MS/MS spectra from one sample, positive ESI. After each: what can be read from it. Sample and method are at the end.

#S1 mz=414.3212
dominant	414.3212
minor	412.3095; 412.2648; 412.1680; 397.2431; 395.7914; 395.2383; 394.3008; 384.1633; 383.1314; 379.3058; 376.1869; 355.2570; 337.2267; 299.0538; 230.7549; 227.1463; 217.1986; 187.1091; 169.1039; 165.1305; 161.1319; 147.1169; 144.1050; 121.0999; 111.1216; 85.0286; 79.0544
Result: Ion formula probably C23H44NO5+. RT = 5.3 min

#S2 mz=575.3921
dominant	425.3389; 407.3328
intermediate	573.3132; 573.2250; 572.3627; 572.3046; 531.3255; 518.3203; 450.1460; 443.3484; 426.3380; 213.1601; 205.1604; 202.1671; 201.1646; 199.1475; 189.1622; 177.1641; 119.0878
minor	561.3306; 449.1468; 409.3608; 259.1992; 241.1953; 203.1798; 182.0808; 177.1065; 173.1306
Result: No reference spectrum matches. Formula: undetermined. Losses from the precursor: C5H8O4 to 443.3484. RT = 5.4 min

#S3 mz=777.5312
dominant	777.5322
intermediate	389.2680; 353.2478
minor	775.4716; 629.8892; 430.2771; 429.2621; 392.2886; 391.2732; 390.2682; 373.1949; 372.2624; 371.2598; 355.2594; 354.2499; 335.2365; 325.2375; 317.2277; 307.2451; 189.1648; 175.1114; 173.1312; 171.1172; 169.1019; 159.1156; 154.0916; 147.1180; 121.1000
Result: Ion formula probably C48H73O8+. RT = 5.5 min.
Peaks: 777.5322 C48H73O8+ (precursor); 429.2621 C26H37O5+; 389.2680 C24H37O4+; 373.1949 C29H25+; 371.2598 C24H35O3+; 353.2478 C24H33O2+; 335.2365 C24H31O+; 325.2375 C19H33O4+; 317.2277 C24H29+; 189.1648 C14H21+; 175.1114 C12H15O+; 171.1172 C13H15+; 169.1019 C13H13+; 147.1180 C11H15+

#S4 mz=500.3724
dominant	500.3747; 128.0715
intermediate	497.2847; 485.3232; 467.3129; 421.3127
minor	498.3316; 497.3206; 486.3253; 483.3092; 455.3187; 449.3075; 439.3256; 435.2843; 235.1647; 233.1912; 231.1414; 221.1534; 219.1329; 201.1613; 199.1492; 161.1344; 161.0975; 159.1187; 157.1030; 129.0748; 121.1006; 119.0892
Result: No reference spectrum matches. Formula: undetermined. Small ions: 128.0715 C6H10NO2+, 121.1006 C9H13+. RT = 5.8 min

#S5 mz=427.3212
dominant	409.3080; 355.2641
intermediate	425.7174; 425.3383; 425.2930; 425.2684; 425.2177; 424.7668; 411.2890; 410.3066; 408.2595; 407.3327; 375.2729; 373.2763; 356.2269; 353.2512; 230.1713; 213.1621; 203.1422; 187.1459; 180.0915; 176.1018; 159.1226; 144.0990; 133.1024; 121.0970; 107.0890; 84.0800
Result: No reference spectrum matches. Formula: undetermined. Small ions: 133.1024 C10H13+, 121.0970 C4H13N2O2+, 84.0800 C5H10N+. Possible markers: 84.0800 (lysine or pipecolate immonium). RT = 5.8 min

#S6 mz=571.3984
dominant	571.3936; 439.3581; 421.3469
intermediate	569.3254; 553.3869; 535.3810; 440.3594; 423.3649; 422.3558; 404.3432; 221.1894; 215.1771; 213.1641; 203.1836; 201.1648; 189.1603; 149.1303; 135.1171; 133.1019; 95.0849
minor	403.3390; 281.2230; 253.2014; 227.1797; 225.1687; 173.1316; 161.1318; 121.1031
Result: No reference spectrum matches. Formula: undetermined. Losses from the precursor: H2O to 553.3869, C5H8O4 to 439.3581. Small ions: 135.1171 C10H15+, 133.1019 C10H13+, 95.0849 C7H11+. RT = 5.9 min

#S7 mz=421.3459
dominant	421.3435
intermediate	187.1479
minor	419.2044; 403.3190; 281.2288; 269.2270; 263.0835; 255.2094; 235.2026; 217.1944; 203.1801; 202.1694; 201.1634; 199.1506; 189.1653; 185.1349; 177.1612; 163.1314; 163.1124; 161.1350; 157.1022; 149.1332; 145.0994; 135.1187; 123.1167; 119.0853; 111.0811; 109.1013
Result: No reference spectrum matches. Formula: undetermined. Small ions: 163.1124 C11H15O+, 157.1022 C12H13+, 149.1332 C11H17+, 123.1167 C9H15+, 119.0853 C9H11+, 111.0811 C7H11O+, 109.1013 C8H13+. RT = 6.0 min

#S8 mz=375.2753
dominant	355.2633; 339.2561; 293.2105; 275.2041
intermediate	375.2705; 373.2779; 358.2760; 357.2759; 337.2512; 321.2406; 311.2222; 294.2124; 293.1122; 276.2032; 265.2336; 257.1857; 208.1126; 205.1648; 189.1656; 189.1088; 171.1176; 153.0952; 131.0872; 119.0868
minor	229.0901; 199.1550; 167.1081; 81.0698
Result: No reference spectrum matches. Formula: undetermined. Losses from the precursor: 2 H2O to 339.2561. Small ions: 171.1176 C13H15+, 81.0698 C6H9+. RT = 6.0 min

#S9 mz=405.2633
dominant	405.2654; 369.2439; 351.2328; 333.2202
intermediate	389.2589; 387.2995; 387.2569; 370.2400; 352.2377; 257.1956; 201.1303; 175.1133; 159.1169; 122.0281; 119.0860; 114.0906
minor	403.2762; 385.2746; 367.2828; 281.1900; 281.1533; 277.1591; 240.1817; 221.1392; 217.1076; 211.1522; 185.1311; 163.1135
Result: C24H37O5+; most likely C24H36O5 as [M+H]+. No structure assigned. RT = 6.2 min

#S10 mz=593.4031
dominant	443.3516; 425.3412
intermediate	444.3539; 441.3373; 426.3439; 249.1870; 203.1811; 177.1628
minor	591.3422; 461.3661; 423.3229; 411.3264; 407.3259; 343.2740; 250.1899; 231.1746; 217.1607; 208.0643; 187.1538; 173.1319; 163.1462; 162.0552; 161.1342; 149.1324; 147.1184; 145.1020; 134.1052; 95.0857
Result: C34H57O8+; most likely C34H56O8 as [M+H]+. No structure assigned. RT = 6.2 min.
Peaks: 461.3661 C29H49O4+ (C5H8O4 lost); 443.3516 C29H47O3+ (C5H10O5 lost); 441.3373 C29H45O3+ (C5H12O5 lost); 425.3412 C29H45O2+ (C5H12O6 lost); 411.3264 C28H43O2+ (C6H14O6 lost); 249.1870 C16H25O2+; 231.1746 C16H23O+; 203.1811 C15H23+; 173.1319 C13H17+; 149.1324 C11H17+; 145.1020 C11H13+; 95.0857 C7H11+

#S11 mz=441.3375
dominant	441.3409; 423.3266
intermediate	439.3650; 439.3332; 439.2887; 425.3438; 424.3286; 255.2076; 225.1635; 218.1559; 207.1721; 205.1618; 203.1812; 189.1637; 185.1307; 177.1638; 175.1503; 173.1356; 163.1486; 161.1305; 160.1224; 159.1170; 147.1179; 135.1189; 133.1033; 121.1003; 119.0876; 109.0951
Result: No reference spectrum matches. Formula: undetermined. Losses from the precursor: H2O to 423.3266. Small ions: 163.1486 C12H19+, 159.1170 C12H15+, 147.1179 C11H15+. RT = 6.3 min

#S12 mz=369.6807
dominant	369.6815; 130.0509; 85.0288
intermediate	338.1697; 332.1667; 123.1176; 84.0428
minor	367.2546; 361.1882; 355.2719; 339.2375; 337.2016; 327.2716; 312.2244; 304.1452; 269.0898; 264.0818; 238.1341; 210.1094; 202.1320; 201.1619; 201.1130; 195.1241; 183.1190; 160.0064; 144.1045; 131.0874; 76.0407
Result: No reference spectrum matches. Formula: undetermined. Small ions: 130.0509 C5H8NO3+, 123.1176 C9H15+, 85.0288 C4H5O2+. RT = 6.5 min

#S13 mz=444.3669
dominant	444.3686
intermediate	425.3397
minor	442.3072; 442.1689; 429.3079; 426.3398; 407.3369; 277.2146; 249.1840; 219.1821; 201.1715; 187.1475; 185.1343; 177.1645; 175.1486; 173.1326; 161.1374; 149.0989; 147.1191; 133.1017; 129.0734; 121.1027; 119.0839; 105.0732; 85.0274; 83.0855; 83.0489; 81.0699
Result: Ion formula probably C25H50NO5+. A better scan would help confirm this. RT = 6.5 min

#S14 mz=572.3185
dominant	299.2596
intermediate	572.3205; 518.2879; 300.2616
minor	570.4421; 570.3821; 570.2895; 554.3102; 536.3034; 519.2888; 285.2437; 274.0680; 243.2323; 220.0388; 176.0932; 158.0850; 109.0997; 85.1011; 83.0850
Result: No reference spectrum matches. Formula: undetermined. Losses from the precursor: 3 H2O to 518.2879. RT = 6.6 min

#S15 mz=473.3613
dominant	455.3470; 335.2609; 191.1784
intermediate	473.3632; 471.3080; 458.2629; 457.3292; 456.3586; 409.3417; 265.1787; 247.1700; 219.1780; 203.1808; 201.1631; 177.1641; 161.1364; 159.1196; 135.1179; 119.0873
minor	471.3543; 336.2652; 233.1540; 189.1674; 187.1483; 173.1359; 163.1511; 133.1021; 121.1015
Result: Ion formula probably C30H49O4+. RT = 6.7 min

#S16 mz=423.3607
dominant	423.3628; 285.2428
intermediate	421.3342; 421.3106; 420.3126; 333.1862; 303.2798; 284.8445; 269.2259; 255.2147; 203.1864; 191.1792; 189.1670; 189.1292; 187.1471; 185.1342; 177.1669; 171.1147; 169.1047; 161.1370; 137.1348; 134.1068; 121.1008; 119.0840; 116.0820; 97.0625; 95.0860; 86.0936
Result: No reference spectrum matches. Formula: undetermined. Small ions: 121.1008 C9H13+, 95.0860 C7H11+. RT = 6.8 min

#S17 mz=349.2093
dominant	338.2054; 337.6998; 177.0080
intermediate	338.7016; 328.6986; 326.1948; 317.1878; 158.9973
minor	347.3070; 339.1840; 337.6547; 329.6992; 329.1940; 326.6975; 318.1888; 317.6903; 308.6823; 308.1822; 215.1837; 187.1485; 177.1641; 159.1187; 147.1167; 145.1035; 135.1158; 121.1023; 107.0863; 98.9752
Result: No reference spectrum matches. Formula: undetermined. Small ions: 147.1167 C11H15+, 121.1023 C9H13+, 107.0863 C8H11+. RT = 7.1 min

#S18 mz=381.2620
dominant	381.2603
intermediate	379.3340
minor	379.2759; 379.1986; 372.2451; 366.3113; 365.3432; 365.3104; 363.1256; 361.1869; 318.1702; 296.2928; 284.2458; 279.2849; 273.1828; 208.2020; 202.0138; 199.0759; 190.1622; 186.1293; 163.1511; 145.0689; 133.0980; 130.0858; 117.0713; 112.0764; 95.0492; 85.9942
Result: Ion formula probably C20H38NaO5+. This ion alone may not settle the call. RT = 7.3 min

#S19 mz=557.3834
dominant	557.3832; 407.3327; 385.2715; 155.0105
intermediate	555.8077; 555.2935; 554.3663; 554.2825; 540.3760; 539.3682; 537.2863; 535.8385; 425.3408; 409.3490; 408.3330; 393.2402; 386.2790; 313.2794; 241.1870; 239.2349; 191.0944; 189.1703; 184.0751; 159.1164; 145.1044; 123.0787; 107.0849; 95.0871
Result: Ion formula probably C34H53O6+. RT = 7.4 min

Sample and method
Sample origin: Mus musculus
Acquired on: maXis
Preparation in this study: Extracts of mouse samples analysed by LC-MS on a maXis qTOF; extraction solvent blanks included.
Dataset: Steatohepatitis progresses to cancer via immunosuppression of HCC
